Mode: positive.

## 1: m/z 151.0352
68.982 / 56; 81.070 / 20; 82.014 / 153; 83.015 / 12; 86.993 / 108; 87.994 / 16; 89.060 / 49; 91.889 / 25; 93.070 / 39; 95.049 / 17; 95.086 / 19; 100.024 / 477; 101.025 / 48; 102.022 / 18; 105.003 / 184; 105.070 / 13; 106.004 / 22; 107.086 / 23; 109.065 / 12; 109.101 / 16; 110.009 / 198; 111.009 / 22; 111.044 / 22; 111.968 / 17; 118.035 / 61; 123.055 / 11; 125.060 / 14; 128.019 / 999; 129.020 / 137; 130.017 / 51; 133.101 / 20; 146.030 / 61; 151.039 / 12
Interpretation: Probably not a sample metabolite as such: magnesium adduct ion, MgC5H7N2O2+. It comes off at 163 s.

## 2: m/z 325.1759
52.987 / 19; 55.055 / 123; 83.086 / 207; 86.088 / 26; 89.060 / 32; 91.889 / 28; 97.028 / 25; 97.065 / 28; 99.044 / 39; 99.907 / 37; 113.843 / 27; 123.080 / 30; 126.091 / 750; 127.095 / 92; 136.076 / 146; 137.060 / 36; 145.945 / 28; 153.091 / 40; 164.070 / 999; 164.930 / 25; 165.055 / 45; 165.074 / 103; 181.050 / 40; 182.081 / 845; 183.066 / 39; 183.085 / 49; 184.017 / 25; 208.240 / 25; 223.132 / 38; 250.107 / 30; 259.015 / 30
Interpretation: Tentative composition C16H25N2O5+. It comes off at 164 s.
Annotated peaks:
- 182.081: C9H12NO3+ (loss of C7H13NO2)
- 165.055: C9H9O3+ (loss of C7H16N2O2)
- 164.070: C9H10NO2+ (loss of C7H15NO3)
- 153.091: C9H13O2+ (loss of C7H12N2O3)
- 136.076: C8H10NO+ (loss of C8H15NO4)
- 126.091: C7H12NO+ (loss of C9H13NO4)
- 83.086: C6H11+
- 55.055: C4H7+

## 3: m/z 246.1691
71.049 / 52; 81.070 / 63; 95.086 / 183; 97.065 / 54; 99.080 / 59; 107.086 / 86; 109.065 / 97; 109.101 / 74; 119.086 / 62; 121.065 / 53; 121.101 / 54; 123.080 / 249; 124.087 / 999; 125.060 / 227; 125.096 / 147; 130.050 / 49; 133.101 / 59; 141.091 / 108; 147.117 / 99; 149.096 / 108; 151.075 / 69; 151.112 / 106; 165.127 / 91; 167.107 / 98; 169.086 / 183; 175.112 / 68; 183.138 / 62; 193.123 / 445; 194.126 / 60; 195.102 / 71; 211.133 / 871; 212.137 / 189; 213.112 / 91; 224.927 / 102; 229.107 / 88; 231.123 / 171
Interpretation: C12H24NO4+; most likely C12H20O4 as [M+NH4]+. No structure assigned. It comes off at 164 s.
Annotated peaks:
- 211.133: C12H19O3+ (loss of H2O + NH3)
- 193.123: C12H17O2+ (loss of 2 H2O + NH3)
- 183.138: C11H19O2+ (loss of CH5NO2)
- 175.112: C12H15O+ (loss of H9NO3)
- 169.086: C9H13O3+ (loss of C3H11NO)
- 167.107: C10H15O2+ (loss of C2H9NO2)
- 165.127: C11H17O+ (loss of CH7NO3)
- 151.112: C10H15O+ (loss of C2H9NO3)
- 151.075: C9H11O2+ (loss of C3H13NO2)
- 149.096: C10H13O+ (loss of C2H11NO3)
- 147.117: C11H15+ (loss of CH9NO4)
- 141.091: C8H13O2+ (loss of C4H11NO2)
- 133.101: C10H13+ (loss of C2H11NO4)
- 125.096: C8H13O+ (loss of C4H11NO3)
- 125.060: C7H9O2+ (loss of C5H15NO2)
- 123.080: C8H11O+ (loss of C4H13NO3)
- 121.101: C9H13+ (loss of C3H11NO4)
- 121.065: C8H9O+ (loss of C4H15NO3)
- 119.086: C9H11+ (loss of C3H13NO4)
- 109.101: C8H13+ (loss of C4H11NO4)
- 109.065: C7H9O+ (loss of C5H15NO3)
- 107.086: C8H11+ (loss of C4H13NO4)
- 99.080: C6H11O+ (loss of C6H13NO3)
- 97.065: C6H9O+ (loss of C6H15NO3)
- 95.086: C7H11+ (loss of C5H13NO4)
- 81.070: C6H9+ (loss of C6H15NO4)
- 71.049: C4H7O+ (loss of C8H17NO3)

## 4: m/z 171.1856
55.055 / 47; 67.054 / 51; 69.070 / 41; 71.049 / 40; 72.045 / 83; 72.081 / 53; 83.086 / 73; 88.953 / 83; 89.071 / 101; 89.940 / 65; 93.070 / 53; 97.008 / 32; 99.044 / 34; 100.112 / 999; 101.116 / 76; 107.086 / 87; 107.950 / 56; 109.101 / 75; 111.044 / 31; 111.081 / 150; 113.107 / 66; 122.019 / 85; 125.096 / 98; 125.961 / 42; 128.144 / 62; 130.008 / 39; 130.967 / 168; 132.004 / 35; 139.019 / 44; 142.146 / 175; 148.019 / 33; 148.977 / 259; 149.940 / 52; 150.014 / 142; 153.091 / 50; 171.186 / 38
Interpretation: C10H23N2+; most likely C10H22N2 as [M+H]+. No structure assigned. It comes off at 165 s.
Annotated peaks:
- 171.186: C10H23N2+ precursor
- 128.144: C8H18N+ (loss of C2H5N)
- 113.107: C6H13N2+ (loss of C4H10)
- 100.112: C6H14N+ (loss of C4H9N)
- 93.070: C7H9+ (loss of C3H14N2)
- 83.086: C6H11+ (loss of C4H12N2)
- 72.081: C4H10N+ (loss of C6H13N)
- 69.070: C5H9+ (loss of C5H14N2)
- 67.054: C5H7+ (loss of C5H16N2)
- 55.055: C4H7+ (loss of C6H16N2)

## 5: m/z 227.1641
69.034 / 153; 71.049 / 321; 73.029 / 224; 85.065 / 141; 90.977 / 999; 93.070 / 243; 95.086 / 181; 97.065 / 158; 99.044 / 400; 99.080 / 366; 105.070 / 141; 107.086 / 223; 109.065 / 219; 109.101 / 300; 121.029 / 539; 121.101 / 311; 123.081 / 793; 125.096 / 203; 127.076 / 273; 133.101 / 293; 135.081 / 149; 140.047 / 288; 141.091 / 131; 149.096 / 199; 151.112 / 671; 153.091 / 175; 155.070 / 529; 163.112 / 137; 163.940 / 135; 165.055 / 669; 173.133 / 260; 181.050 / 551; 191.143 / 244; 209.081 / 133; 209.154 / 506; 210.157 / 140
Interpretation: C13H23O3+; most likely C13H22O3 as [M+H]+. No structure assigned. It comes off at 165 s.
Annotated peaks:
- 209.154: C13H21O2+ (loss of H2O)
- 191.143: C13H19O+ (loss of 2 H2O)
- 173.133: C13H17+ (loss of 3 H2O)
- 163.112: C11H15O+ (loss of C2H8O2)
- 155.070: C8H11O3+ (loss of C5H12)
- 153.091: C9H13O2+ (loss of C4H10O)
- 151.112: C10H15O+ (loss of C3H8O2)
- 149.096: C10H13O+ (loss of C3H10O2)
- 141.091: C8H13O2+ (loss of C5H10O)
- 133.101: C10H13+ (loss of C3H10O3)
- 127.076: C7H11O2+ (loss of C6H12O)
- 125.096: C8H13O+ (loss of C5H10O2)
- 123.081: C8H11O+ (loss of C5H12O2)
- 121.101: C9H13+ (loss of C4H10O3)
- 109.101: C8H13+ (loss of C5H10O3)
- 109.065: C7H9O+ (loss of C6H14O2)
- 107.086: C8H11+ (loss of C5H12O3)
- 105.070: C8H9+ (loss of C5H14O3)
- 99.080: C6H11O+ (loss of C7H12O2)
- 99.044: C5H7O2+ (loss of C8H16O)
- 97.065: C6H9O+ (loss of C7H14O2)
- 95.086: C7H11+ (loss of C6H12O3)
- 93.070: C7H9+ (loss of C6H14O3)
- 85.065: C5H9O+ (loss of C8H14O2)
- 73.029: C3H5O2+ (loss of C10H18O)
- 71.049: C4H7O+ (loss of C9H16O2)
- 69.034: C4H5O+ (loss of C9H18O2)

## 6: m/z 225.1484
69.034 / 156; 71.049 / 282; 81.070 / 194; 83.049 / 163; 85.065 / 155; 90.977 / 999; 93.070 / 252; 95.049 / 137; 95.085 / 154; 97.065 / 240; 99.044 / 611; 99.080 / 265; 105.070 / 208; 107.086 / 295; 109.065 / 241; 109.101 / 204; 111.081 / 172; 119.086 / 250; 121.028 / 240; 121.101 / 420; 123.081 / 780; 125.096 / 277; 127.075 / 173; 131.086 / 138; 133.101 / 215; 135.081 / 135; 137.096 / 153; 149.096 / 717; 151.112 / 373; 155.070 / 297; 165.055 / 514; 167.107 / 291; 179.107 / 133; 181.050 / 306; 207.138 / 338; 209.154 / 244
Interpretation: C13H21O3+; most likely C13H20O3 as [M+H]+. No structure assigned. It comes off at 165 s.
Annotated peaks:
- 207.138: C13H19O2+ (loss of H2O)
- 179.107: C11H15O2+ (loss of C2H6O)
- 167.107: C10H15O2+ (loss of C3H6O)
- 155.070: C8H11O3+ (loss of C5H10)
- 151.112: C10H15O+ (loss of C3H6O2)
- 149.096: C10H13O+ (loss of C3H8O2)
- 137.096: C9H13O+ (loss of C4H8O2)
- 135.081: C9H11O+ (loss of C4H10O2)
- 133.101: C10H13+ (loss of C3H8O3)
- 131.086: C10H11+ (loss of C3H10O3)
- 127.075: C7H11O2+ (loss of C6H10O)
- 125.096: C8H13O+ (loss of C5H8O2)
- 123.081: C8H11O+ (loss of C5H10O2)
- 121.101: C9H13+ (loss of C4H8O3)
- 121.028: C7H5O2+ (loss of C6H16O)
- 119.086: C9H11+ (loss of C4H10O3)
- 111.081: C7H11O+ (loss of C6H10O2)
- 109.101: C8H13+ (loss of C5H8O3)
- 109.065: C7H9O+ (loss of C6H12O2)
- 107.086: C8H11+ (loss of C5H10O3)
- 105.070: C8H9+ (loss of C5H12O3)
- 99.080: C6H11O+ (loss of C7H10O2)
- 99.044: C5H7O2+ (loss of C8H14O)
- 97.065: C6H9O+ (loss of C7H12O2)
- 95.085: C7H11+ (loss of C6H10O3)
- 95.049: C6H7O+ (loss of C7H14O2)
- 93.070: C7H9+ (loss of C6H12O3)
- 85.065: C5H9O+ (loss of C8H12O2)
- 83.049: C5H7O+ (loss of C8H14O2)
- 81.070: C6H9+ (loss of C7H12O3)
- 71.049: C4H7O+ (loss of C9H14O2)
- 69.034: C4H5O+ (loss of C9H16O2)

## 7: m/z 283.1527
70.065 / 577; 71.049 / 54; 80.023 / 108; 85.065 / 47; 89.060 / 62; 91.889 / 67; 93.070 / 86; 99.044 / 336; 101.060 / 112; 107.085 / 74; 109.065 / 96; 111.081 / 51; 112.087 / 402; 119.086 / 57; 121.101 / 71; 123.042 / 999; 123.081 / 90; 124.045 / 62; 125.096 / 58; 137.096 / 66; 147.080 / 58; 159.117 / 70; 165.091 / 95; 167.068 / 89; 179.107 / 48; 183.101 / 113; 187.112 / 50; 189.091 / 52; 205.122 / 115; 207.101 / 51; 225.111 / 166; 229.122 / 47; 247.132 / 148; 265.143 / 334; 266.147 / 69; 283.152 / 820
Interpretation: Mass differences fit H2O to 265.143, 2 H2O to 247.132. Small ions: 159.117 C12H15+, 137.096 C9H13O+, 125.096 C8H13O+, 123.081 C8H11O+, 121.101 C9H13+, 119.086 C9H11+, 112.087 C5H10N3+, 111.081 C7H11O+, 109.065 C7H9O+, 107.085 C8H11+, 101.060 C5H9O2+, 99.044 C5H7O2+, 93.070 C7H9+, 89.060 C4H9O2+, 71.049 C4H7O+, 70.065 C4H8N+. Possible markers: 70.065 (proline immonium). It comes off at 166 s.

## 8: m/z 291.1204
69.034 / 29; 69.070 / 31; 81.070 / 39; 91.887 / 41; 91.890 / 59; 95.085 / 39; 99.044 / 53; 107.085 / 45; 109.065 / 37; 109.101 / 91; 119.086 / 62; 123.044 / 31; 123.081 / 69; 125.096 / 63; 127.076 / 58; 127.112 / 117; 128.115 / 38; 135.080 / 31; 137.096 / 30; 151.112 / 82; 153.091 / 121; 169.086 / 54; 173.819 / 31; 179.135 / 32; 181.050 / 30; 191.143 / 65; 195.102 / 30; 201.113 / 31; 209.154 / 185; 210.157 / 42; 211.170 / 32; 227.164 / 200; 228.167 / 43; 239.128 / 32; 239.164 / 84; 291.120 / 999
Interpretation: Tentative composition C14H20NaO5+. It comes off at 167 s.
Annotated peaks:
- 291.120: C14H20NaO5+ precursor
- 239.128: C13H19O4+ (loss of CHNaO)
- 201.113: C10H17O4+ (loss of C4H3NaO)
- 195.102: C11H15O3+ (loss of C3H5NaO2)
- 181.050: C9H9O4+ (loss of C5H11NaO)
- 169.086: C9H13O3+ (loss of C5H7NaO2)
- 153.091: C9H13O2+ (loss of C5H7NaO3)
- 151.112: C10H15O+ (loss of C4H5NaO4)
- 137.096: C9H13O+ (loss of C5H7NaO4)
- 135.080: C9H11O+ (loss of C5H9NaO4)
- 127.112: C8H15O+ (loss of C6H5NaO4)
- 127.076: C7H11O2+ (loss of C7H9NaO3)
- 125.096: C8H13O+ (loss of C6H7NaO4)
- 123.081: C8H11O+ (loss of C6H9NaO4)
- 123.044: C7H7O2+ (loss of C7H13NaO3)
- 119.086: C9H11+ (loss of C5H9NaO5)
- 109.101: C8H13+ (loss of C6H7NaO5)
- 109.065: C7H9O+ (loss of C7H11NaO4)
- 107.085: C8H11+ (loss of C6H9NaO5)
- 99.044: C5H7O2+ (loss of C9H13NaO3)
- 95.085: C7H11+ (loss of C7H9NaO5)
- 81.070: C6H9+
- 69.070: C5H9+
- 69.034: C4H5O+

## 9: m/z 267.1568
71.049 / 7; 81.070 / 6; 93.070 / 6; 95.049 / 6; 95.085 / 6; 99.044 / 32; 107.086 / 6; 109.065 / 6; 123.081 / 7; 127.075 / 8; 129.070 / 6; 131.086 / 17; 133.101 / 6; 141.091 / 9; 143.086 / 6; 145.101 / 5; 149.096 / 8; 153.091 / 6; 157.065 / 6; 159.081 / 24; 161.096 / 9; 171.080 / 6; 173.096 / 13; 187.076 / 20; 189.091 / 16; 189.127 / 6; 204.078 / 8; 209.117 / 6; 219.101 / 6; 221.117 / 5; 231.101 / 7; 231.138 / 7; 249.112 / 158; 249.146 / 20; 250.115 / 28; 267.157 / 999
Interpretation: Tentative composition C13H24NaO4+. Another ion of the same compound would help confirm this. It comes off at 169 s.

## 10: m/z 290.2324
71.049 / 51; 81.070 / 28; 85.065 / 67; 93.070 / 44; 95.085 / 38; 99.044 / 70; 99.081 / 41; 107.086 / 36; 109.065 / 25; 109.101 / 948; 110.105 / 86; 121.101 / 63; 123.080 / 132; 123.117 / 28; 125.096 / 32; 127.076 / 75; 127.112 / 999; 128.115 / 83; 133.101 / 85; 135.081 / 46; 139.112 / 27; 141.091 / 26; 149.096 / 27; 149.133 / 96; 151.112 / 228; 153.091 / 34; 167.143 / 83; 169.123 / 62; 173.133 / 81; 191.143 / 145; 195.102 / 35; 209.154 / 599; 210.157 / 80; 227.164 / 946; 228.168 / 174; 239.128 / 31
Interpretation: C15H32NO4+; most likely C15H28O4 as [M+NH4]+. No structure assigned. It comes off at 170 s.
Annotated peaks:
- 227.164: C13H23O3+ (loss of C2H9NO)
- 209.154: C13H21O2+ (loss of C2H11NO2)
- 191.143: C13H19O+ (loss of C2H13NO3)
- 173.133: C13H17+ (loss of C2H15NO4)
- 151.112: C10H15O+ (loss of C5H17NO3)
- 149.133: C11H17+ (loss of C4H15NO4)
- 135.081: C9H11O+ (loss of C6H21NO3)
- 133.101: C10H13+ (loss of C5H19NO4)
- 127.112: C8H15O+ (loss of C7H17NO3)
- 127.076: C7H11O2+ (loss of C8H21NO2)
- 123.080: C8H11O+ (loss of C7H21NO3)
- 121.101: C9H13+ (loss of C6H19NO4)
- 109.101: C8H13+ (loss of C7H19NO4)
- 99.081: C6H11O+ (loss of C9H21NO3)
- 99.044: C5H7O2+ (loss of C10H25NO2)
- 93.070: C7H9+ (loss of C8H23NO4)
- 85.065: C5H9O+
- 71.049: C4H7O+

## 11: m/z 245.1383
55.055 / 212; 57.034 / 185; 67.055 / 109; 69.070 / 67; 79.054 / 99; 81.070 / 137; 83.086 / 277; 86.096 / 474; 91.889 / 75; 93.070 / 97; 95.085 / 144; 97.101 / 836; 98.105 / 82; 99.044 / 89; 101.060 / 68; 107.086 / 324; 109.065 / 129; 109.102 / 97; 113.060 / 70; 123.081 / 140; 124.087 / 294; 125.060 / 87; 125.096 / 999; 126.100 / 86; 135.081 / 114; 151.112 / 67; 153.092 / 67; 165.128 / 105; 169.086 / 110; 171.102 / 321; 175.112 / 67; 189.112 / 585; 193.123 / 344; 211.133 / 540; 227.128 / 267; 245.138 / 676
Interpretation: Mass differences fit H2O to 227.128, C6H10O5 to 83.086. Small ions: 171.102 C9H15O3+, 169.086 C9H13O3+, 165.128 C11H17O+, 153.092 C9H13O2+, 151.112 C10H15O+, 125.096 C8H13O+, 125.060 C7H9O2+, 124.087 C6H10N3+, 123.081 C8H11O+, 113.060 C6H9O2+, 109.102 C8H13+, 109.065 C7H9O+, 107.086 C8H11+, 101.060 C5H9O2+, 99.044 C5H7O2+, 97.101 C7H13+, 95.085 C7H11+, 93.070 C7H9+, 86.096 C5H12N+, 83.086 C6H11+, 81.070 C6H9+, 79.054 C6H7+, 69.070 C5H9+, 67.055 C5H7+, 57.034 C3H5O+, 55.055 C4H7+. Possible markers: 86.096 (leucine or isoleucine immonium). It comes off at 171 s.

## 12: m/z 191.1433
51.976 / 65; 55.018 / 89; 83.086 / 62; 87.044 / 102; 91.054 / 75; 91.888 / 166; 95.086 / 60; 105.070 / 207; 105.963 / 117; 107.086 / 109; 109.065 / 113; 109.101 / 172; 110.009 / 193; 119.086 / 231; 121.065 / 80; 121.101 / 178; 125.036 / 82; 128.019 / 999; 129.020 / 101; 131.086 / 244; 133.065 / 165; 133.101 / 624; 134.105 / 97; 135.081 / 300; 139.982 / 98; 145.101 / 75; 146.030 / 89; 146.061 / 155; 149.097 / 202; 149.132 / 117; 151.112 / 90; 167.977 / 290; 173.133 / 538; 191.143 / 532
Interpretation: Composition C13H19O+; not identified further. It comes off at 172 s.
Annotated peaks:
- 191.143: C13H19O+ precursor
- 173.133: C13H17+ (loss of H2O)
- 151.112: C10H15O+ (loss of C3H4)
- 149.132: C11H17+ (loss of C2H2O)
- 149.097: C10H13O+ (loss of C3H6)
- 145.101: C11H13+ (loss of C2H6O)
- 135.081: C9H11O+ (loss of C4H8)
- 133.101: C10H13+ (loss of C3H6O)
- 133.065: C9H9O+ (loss of C4H10)
- 131.086: C10H11+ (loss of C3H8O)
- 121.101: C9H13+ (loss of C4H6O)
- 121.065: C8H9O+ (loss of C5H10)
- 119.086: C9H11+ (loss of C4H8O)
- 109.101: C8H13+ (loss of C5H6O)
- 109.065: C7H9O+ (loss of C6H10)
- 107.086: C8H11+ (loss of C5H8O)
- 105.070: C8H9+ (loss of C5H10O)
- 95.086: C7H11+ (loss of C6H8O)
- 91.054: C7H7+ (loss of C6H12O)
- 83.086: C6H11+ (loss of C7H8O)
- 55.018: C3H3O+ (loss of C10H16)

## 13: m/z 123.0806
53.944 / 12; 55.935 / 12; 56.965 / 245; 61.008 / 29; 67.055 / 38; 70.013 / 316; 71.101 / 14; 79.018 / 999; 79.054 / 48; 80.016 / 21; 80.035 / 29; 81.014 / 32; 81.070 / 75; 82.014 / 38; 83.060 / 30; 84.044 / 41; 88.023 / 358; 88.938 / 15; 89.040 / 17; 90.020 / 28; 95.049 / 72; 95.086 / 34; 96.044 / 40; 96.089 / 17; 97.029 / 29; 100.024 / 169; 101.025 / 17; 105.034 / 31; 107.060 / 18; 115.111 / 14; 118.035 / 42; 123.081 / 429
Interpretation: C8H11O+; most likely C8H10O as [M+H]+. No structure assigned. It comes off at 173 s.

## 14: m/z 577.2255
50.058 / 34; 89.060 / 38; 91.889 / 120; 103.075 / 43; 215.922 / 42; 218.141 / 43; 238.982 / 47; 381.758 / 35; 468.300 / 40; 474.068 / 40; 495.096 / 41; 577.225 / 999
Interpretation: Tentative composition C27H38NaO12+. This scan alone may not settle the call. It comes off at 174 s.

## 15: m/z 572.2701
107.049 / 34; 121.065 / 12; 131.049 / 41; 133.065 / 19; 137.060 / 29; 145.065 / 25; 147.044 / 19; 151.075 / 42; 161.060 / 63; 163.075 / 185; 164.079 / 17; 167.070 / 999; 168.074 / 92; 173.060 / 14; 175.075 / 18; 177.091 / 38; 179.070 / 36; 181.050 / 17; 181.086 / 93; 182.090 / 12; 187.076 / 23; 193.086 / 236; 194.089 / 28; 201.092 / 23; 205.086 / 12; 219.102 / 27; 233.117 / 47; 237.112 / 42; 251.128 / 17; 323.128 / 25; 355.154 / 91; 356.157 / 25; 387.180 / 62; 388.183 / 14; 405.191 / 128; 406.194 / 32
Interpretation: Tentatively Ssioriside, COc1cc(CC(CO)C(COC2OCC(O)C(O)C2O)Cc2cc(OC)c(O)c(OC)c2)cc(OC)c1O or a related isomer (C27H38O12, [M+NH4]+). Class: Lignan glycosides. It comes off at 175 s.
Annotated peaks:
- 405.191: C22H29O7+ (loss of C5H13NO5)
- 237.112: C13H17O4+
- 233.117: C14H17O3+
- 193.086: C11H13O3+
- 181.086: C10H13O3+
- 167.070: C9H11O3+
- 163.075: C10H11O2+
- 161.060: C10H9O2+
- 151.075: C9H11O2+
- 131.049: C9H7O+
Candidates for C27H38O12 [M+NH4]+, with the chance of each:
- Ssioriside, COc1cc(CC(CO)C(COC2OCC(O)C(O)C2O)Cc2cc(OC)c(O)c(OC)c2)cc(OC)c1O 0.69
- not listed 0.31

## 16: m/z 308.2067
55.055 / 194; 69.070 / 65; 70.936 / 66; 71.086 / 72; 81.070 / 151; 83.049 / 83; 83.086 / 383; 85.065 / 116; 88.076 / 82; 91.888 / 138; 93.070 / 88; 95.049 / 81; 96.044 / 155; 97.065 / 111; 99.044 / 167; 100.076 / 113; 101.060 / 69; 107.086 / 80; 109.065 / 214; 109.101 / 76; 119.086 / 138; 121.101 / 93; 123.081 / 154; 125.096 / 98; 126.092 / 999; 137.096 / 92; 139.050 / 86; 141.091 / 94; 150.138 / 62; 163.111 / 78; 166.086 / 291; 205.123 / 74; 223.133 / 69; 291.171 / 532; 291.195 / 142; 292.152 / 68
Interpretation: Tentative composition C14H30NO6+. This scan alone may not settle the call. It comes off at 175 s.
Annotated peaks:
- 223.133: C13H19O3+ (loss of CH11NO3)
- 205.123: C13H17O2+ (loss of CH13NO4)
- 166.086: C9H12NO2+ (loss of C5H18O4)
- 163.111: C11H15O+ (loss of C3H15NO5)
- 141.091: C8H13O2+ (loss of C6H17NO4)
- 137.096: C9H13O+ (loss of C5H17NO5)
- 126.092: C7H12NO+ (loss of C7H18O5)
- 125.096: C8H13O+ (loss of C6H17NO5)
- 123.081: C8H11O+ (loss of C6H19NO5)
- 121.101: C9H13+ (loss of C5H17NO6)
- 119.086: C9H11+ (loss of C5H19NO6)
- 109.101: C8H13+ (loss of C6H17NO6)
- 109.065: C7H9O+ (loss of C7H21NO5)
- 107.086: C8H11+
- 101.060: C5H9O2+
- 100.076: C5H10NO+
- 99.044: C5H7O2+
- 97.065: C6H9O+
- 96.044: C5H6NO+
- 95.049: C6H7O+
- 93.070: C7H9+
- 88.076: C4H10NO+
- 85.065: C5H9O+
- 83.086: C6H11+
- 83.049: C5H7O+
- 81.070: C6H9+
- 71.086: C5H11+
- 69.070: C5H9+
- 55.055: C4H7+

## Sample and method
Organism: Homo sapiens
MS platform: Q Exactive
Sample: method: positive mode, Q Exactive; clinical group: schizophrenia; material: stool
Title: Schizophrenia and aging study
